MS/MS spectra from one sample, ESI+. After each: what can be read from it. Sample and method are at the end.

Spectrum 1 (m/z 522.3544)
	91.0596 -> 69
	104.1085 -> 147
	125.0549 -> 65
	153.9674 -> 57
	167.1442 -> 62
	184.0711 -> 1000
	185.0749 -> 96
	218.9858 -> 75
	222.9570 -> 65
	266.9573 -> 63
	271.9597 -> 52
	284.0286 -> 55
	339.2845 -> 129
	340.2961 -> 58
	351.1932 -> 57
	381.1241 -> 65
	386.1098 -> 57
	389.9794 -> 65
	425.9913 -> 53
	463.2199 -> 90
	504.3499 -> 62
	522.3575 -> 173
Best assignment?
Composition C26H53NO7P+; not identified further. Eluted at 6.7 min.

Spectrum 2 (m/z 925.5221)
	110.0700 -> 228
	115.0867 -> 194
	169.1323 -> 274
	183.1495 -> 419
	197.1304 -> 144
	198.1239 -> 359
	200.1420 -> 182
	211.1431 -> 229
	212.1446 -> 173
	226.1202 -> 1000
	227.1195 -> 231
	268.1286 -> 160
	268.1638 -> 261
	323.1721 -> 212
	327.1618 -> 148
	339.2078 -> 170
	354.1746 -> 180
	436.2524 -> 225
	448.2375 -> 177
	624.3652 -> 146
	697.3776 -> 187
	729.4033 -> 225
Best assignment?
Fragments with one fitting formula: 115.0867 C5H11N2O+. Eluted at 5.0 min.

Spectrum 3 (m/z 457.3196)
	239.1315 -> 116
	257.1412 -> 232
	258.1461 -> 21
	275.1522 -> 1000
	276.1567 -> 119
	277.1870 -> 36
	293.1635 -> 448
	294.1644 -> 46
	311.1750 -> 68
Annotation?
Ranked ion formulas (unconfirmed): C24H46N2O4P+ (69% of fragment height). Eluted at 7.0 min.

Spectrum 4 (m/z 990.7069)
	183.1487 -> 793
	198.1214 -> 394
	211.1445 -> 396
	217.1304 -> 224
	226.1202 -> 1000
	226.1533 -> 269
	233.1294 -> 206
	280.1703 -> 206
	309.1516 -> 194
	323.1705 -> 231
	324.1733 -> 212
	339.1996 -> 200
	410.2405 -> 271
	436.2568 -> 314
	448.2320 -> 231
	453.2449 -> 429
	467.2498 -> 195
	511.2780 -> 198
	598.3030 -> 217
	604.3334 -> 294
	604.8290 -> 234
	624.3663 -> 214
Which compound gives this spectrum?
No confident match or formula. Eluted at 5.4 min.

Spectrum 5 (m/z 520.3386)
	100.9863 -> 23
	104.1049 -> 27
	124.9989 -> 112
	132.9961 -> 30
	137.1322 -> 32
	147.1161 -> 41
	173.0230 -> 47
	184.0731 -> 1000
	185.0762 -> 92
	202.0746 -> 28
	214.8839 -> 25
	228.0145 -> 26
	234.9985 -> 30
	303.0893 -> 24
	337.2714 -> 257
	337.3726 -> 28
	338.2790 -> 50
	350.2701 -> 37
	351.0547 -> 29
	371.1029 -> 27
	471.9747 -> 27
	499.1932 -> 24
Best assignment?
Tentatively the lipid LPC 18:2 (C26H50NO7P, [M+H]+). This scan alone may not settle the call. Eluted at 6.3 min.
Fragment ions: 184.0731 C5H15NO4P+; 147.1161 C11H15+; 124.9989 C2H6O4P+

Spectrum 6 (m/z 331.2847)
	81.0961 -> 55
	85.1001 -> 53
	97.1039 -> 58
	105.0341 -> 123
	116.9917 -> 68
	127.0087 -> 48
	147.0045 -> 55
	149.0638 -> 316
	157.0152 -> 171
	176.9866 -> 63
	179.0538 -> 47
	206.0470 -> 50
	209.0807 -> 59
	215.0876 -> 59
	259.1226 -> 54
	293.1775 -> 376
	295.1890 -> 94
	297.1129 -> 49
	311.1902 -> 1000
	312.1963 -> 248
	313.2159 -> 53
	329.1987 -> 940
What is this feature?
Composition C19H39O4+; not identified further. This scan alone may not settle the call. Some main peaks are unassigned, so the spectrum may be mixed. Eluted at 7.9 min.

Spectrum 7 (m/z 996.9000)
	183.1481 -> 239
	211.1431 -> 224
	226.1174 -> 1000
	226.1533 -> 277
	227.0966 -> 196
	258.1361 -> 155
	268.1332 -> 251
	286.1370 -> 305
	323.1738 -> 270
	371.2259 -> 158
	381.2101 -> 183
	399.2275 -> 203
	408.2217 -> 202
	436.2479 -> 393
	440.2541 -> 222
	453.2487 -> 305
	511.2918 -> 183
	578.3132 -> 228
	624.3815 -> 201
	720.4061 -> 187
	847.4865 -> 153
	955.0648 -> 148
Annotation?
Tentative composition C64H118NO6+. This scan alone may not settle the call. Some main peaks are unassigned, so the spectrum may be mixed. Eluted at 5.4 min.

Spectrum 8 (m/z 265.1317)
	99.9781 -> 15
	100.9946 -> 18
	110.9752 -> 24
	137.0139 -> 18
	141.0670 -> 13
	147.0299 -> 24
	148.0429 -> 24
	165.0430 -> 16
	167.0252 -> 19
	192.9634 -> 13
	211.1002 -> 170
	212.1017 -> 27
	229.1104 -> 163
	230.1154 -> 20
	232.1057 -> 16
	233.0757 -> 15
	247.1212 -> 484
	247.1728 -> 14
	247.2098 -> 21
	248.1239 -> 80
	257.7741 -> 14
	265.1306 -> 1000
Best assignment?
Precursor loses H2O to 247.1212, 2 H2O to 229.1104, 3 H2O to 211.1002. Ranked ion formulas (unconfirmed): C10H22N2O4P+ (45% of fragment height). Eluted at 6.1 min.

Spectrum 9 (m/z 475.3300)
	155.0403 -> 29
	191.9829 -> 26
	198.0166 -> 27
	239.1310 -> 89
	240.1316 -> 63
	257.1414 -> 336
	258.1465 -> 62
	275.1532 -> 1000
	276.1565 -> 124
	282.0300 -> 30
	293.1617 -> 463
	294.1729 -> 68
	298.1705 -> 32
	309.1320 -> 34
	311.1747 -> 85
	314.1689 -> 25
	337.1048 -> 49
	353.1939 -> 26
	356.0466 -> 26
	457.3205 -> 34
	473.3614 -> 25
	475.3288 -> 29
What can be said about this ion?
Ranked ion formulas (unconfirmed): C29H44N2NaO2+ (63% of fragment height). Eluted at 7.0 min.

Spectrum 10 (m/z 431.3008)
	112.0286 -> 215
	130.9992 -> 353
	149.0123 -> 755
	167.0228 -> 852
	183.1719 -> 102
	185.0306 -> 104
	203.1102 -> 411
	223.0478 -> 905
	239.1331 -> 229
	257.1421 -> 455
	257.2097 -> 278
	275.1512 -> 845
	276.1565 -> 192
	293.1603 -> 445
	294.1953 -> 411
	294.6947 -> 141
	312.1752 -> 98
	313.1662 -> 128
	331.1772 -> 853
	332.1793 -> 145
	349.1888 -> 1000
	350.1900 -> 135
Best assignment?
No annotation. Eluted at 6.5 min.

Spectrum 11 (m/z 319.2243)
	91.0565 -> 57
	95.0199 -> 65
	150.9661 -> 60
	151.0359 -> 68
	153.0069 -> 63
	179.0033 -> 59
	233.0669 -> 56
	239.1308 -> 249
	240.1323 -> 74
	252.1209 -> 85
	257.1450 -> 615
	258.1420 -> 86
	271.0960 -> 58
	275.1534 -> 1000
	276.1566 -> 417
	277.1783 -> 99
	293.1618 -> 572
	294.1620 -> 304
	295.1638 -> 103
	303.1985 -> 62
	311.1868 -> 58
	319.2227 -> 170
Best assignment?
Composition C18H32NaO3+; not identified further. This ion alone may not settle the call. Some main peaks are unassigned, so the spectrum may be mixed. Eluted at 7.0 min.

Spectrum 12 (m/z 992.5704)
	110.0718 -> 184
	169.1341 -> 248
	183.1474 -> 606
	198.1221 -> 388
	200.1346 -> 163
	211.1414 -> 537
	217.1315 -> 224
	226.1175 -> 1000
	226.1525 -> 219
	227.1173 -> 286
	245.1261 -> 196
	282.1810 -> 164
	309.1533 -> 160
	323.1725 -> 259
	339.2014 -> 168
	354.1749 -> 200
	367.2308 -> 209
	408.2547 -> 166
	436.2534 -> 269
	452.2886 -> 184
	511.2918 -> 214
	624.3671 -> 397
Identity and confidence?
Fragments with one fitting formula: 169.1341 C9H17N2O+. Eluted at 5.0 min.

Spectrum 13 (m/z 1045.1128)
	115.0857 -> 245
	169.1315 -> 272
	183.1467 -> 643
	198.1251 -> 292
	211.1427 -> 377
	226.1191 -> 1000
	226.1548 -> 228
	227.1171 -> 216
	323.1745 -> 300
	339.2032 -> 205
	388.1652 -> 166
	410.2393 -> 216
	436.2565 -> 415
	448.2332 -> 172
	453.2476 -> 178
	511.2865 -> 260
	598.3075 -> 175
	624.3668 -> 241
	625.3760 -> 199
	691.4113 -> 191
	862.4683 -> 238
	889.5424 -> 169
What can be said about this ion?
Fragments with one fitting formula: 115.0857 C5H11N2O+. Eluted at 5.1 min.

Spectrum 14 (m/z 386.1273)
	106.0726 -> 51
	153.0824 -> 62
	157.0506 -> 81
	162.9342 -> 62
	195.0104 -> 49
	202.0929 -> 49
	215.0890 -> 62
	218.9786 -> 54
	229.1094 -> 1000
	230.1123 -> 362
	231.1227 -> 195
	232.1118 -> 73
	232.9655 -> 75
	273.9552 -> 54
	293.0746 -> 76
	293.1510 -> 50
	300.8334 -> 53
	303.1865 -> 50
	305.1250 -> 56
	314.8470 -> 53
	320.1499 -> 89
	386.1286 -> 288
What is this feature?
Ion C18H20N5O3S+, likely [M+H]+ of C18H19N5O3S; structure open. Eluted at 5.3 min.
Structure candidates for C18H19N5O3S [M+H]+, most likely first: COc1ccc(C)c(Nc2nccnc2NS(=O)(=O)c2cccc(N)c2)c1: 0.15; none of these: 0.85
Fragment ions: 386.1286 C18H20N5O3S+ precursor; 320.1499 C18H18N5O+; 293.0746 C17H13N2OS+; 215.0890 C14H15S+; 202.0929 C6H12N5O3+; 195.0104 C9H7O3S+; 157.0506 C8H5N4+

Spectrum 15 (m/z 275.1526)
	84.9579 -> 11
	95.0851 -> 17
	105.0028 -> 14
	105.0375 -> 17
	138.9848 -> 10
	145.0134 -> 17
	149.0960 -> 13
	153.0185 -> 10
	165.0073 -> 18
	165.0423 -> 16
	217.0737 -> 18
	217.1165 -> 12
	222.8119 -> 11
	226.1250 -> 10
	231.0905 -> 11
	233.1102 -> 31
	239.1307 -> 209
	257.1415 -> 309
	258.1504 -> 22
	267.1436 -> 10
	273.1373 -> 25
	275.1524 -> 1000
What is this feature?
Precursor loses H2O to 257.1415, 2 H2O to 239.1307. Fragments with one fitting formula: 95.0851 C7H11+. Eluted at 6.9 min.

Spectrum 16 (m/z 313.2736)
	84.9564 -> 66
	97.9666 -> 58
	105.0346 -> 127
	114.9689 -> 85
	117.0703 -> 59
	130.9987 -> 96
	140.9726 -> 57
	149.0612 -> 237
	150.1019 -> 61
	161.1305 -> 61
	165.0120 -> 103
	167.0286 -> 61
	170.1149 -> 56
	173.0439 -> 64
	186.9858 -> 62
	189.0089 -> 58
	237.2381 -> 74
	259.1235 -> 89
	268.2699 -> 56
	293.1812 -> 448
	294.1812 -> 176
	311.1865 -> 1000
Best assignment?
Tentative composition C19H37O3+. This ion alone may not settle the call. Some main peaks are unassigned, so the spectrum may be mixed. Eluted at 7.9 min.

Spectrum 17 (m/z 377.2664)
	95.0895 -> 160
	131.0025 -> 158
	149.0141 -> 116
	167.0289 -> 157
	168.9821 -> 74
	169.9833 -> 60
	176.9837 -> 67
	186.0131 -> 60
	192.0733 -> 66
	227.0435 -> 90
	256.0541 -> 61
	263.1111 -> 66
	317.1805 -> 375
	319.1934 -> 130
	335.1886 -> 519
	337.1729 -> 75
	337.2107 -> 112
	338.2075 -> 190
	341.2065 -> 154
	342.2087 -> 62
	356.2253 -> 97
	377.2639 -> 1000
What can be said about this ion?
Composition C21H38NaO4+; not identified further. This ion alone may not settle the call. Some main peaks are unassigned, so the spectrum may be mixed. Eluted at 7.7 min.

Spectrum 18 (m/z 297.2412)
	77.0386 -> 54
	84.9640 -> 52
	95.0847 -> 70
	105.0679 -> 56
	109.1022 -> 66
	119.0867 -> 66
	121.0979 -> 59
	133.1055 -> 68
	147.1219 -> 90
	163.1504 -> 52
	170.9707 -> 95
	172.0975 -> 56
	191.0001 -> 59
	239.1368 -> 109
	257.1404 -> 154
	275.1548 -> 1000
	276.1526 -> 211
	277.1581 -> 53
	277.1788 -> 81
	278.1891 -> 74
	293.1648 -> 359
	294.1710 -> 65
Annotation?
Tentative composition C18H33O3+. This scan alone may not settle the call. Some main peaks are unassigned, so the spectrum may be mixed. Eluted at 7.0 min.

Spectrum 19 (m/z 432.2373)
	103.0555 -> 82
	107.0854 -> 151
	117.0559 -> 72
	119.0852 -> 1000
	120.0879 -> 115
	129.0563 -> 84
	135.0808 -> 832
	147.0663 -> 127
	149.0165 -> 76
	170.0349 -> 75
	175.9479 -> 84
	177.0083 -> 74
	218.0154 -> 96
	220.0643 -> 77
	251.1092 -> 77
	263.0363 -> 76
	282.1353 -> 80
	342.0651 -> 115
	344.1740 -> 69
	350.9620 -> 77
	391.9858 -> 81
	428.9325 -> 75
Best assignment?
Tentative composition C24H34NO6+. Eluted at 5.8 min.
Fragment ions: 135.0808 C9H11O+; 119.0852 C9H11+; 107.0854 C8H11+

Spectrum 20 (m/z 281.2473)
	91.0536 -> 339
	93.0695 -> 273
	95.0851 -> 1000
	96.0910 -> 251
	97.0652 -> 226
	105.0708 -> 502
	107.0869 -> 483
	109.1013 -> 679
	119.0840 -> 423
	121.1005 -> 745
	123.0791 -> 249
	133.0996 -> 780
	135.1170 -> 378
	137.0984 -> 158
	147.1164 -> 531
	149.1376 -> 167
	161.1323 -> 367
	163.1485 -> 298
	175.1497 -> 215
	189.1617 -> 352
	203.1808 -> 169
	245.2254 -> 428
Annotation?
Composition C18H33O2+; not identified further. This scan alone may not settle the call. Eluted at 8.1 min.
Fragment ions: 245.2254 C18H29+; 163.1485 C12H19+; 147.1164 C11H15+; 135.1170 C10H15+; 121.1005 C9H13+; 109.1013 C8H13+; 105.0708 C8H9+; 97.0652 C6H9O+; 95.0851 C7H11+; 93.0695 C7H9+; 91.0536 C7H7+

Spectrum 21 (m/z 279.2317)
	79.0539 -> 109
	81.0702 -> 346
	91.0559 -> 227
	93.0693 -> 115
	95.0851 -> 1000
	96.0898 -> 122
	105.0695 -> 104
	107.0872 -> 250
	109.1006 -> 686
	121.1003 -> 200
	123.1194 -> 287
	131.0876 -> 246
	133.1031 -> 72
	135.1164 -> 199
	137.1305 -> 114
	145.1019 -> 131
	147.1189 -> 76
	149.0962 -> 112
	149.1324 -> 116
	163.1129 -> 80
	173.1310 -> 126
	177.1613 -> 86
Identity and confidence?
Likely the lipid FA 18:3 (C18H30O2, [M+H]+). Eluted at 7.7 min.
Fragment ions: 149.1324 C11H17+; 149.0962 C10H13O+; 145.1019 C11H13+; 135.1164 C10H15+; 121.1003 C9H13+; 109.1006 C8H13+; 105.0695 C8H9+; 95.0851 C7H11+; 93.0693 C7H9+; 81.0702 C6H9+; 79.0539 C6H7+

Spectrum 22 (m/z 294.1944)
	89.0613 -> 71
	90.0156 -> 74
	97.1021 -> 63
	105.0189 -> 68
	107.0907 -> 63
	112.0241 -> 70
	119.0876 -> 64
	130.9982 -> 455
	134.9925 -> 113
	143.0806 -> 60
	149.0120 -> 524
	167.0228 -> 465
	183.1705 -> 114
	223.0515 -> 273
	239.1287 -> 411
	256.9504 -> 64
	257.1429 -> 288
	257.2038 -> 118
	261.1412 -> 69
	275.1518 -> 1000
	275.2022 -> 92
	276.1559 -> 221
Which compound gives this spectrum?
No confident match or formula. Eluted at 6.5 min.

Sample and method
Organism or sample type: Homo sapiens
Acquired on: maXis
Study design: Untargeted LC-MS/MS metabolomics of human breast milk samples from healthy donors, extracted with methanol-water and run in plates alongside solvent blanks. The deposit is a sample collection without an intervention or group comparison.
Sample: method: positive ESI, C18 RP-UPLC, maXis Impact, 10 uL injection; clinical group: healthy; material: breast milk; extract: methanol-water (4:1)
